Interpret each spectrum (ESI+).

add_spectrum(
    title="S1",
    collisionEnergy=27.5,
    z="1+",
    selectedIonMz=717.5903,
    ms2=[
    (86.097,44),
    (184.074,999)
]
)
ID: Tentatively the lipid SM 35:1;O2 (C40H82N2O6P, [M]+). Observed at 642 s.
Peaks: m/z 86.097 C5H12N+ | m/z 184.074 C5H15NO4P+

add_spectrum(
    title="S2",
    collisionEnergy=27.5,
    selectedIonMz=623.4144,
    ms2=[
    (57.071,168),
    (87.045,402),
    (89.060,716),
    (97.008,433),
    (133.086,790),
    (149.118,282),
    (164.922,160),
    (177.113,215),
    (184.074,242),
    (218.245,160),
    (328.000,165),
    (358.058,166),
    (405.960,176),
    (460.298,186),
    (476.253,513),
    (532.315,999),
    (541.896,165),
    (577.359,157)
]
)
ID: Small ions: 149.118 C7H17O3+, 133.086 C6H13O3+, 87.045 C4H7O2+. Formula: undetermined. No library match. Observed at 270 s.

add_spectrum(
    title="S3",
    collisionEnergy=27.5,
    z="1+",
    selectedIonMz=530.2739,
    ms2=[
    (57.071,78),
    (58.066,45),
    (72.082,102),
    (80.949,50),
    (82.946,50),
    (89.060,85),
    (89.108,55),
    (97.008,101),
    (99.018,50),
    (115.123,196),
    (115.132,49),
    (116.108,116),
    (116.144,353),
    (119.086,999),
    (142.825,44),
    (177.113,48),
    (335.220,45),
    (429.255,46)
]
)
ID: Small ions: 119.086 C9H11+, 116.144 C7H18N+, 116.108 C6H14NO+, 115.123 C6H15N2+, 89.108 C4H13N2+, 89.060 C4H9O2+. Formula: undetermined. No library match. Observed at 70 s.

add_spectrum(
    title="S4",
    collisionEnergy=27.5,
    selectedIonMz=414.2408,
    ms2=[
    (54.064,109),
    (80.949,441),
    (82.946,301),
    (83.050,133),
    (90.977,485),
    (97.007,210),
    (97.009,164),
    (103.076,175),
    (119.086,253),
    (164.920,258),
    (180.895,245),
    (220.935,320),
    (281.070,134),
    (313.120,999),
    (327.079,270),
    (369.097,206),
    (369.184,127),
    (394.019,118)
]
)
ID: Small ions: 119.086 C9H11+, 103.076 C5H11O2+, 83.050 C5H7O+. Formula: undetermined. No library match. The spectrum may be mixed. Observed at 83 s.

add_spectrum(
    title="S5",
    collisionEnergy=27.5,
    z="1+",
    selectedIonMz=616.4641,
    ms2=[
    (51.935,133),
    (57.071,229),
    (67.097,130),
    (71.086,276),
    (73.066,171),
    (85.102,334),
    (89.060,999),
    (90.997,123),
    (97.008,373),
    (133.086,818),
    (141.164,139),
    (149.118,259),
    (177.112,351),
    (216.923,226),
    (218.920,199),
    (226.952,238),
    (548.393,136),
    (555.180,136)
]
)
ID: [M+NH4]+ of C30H62O11; a weak lead is CCCCCCCCCCOCCOCCOCCOCCOCCOCCOCCOCCOCCOCCO or something close to it. Observed at 110 s.
Possible structures for C30H62O11 [M+NH4]+ (probability): CCCCCCCCCCOCCOCCOCCOCCOCCOCCOCCOCCOCCOCCO (0.66) | CCCCCCCCCCCCOOCCOCCOCCOCCOCCOCCOCCOCCOCCO (0.04) | CCCCCCCCCCC(O)COCCOCCOCCOCCOCCOCCOCCOCCOCCO (0.03) | none of these (0.27)
Peaks: m/z 57.071 C4H9+ | m/z 71.086 C5H11+ | m/z 73.066 C4H9O+ | m/z 85.102 C6H13+ | m/z 89.060 C4H9O2+ | m/z 133.086 C6H13O3+ | m/z 141.164 C10H21+ | m/z 149.118 C7H17O3+ | m/z 177.112 C8H17O4+

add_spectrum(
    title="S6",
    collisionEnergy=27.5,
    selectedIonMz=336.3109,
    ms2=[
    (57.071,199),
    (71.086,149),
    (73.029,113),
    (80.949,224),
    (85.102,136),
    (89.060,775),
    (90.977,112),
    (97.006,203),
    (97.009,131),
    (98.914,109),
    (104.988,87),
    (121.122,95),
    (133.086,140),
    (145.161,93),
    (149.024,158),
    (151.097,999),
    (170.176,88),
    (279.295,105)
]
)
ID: [M+NH4]+ of C18H38O4; probably Triethylene Glycol Monododecyl Ether, CCCCCCCCCCCCOCCOCCOCCO or a near isomer. Observed at 241 s.
Possible structures for C18H38O4 [M+NH4]+ (probability): Triethylene Glycol Monododecyl Ether, CCCCCCCCCCCCOCCOCCOCCO (0.74) | 2-[2-(2-dodecan-2-yloxyethoxy)ethoxy]ethanol, CCCCCCCCCCC(C)OCCOCCOCCO (0.05) | 2-[2-(2-dodecan-3-yloxyethoxy)ethoxy]ethanol, CCCCCCCCCC(CC)OCCOCCOCCO (0.04) | none of these (0.17)
Peaks: m/z 57.071 C4H9+ | m/z 71.086 C5H11+ | m/z 73.029 C3H5O2+ | m/z 85.102 C6H13+ | m/z 151.097 C6H15O4+

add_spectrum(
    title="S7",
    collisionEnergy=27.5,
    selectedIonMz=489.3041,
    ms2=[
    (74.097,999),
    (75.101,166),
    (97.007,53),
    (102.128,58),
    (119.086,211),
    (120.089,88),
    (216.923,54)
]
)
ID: Small ions: 119.086 C9H11+, 102.128 C6H16N+. Formula: undetermined. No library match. Observed at 71 s.

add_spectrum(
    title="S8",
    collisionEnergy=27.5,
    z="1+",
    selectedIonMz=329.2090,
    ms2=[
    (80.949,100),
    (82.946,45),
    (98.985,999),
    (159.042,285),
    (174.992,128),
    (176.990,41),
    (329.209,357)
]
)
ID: Ion formula probably C16H34KO4+. This ion alone may not settle the call. The spectrum may be mixed. Observed at 78 s.
Peaks: m/z 98.985 C2H4KO2+ | m/z 159.042 C5H12KO3+ | m/z 329.209 C16H34KO4+ precursor

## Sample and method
Organism: Homo sapiens
Instrument: Thermo Q Exactive Orbitrap
Treatment: adipogenic differentiation cocktail
Method: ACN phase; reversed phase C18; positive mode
Strain: TERT-hWA
Extract: ACN phase
Time: day 0
Material: Adipocyte spheroids
Study: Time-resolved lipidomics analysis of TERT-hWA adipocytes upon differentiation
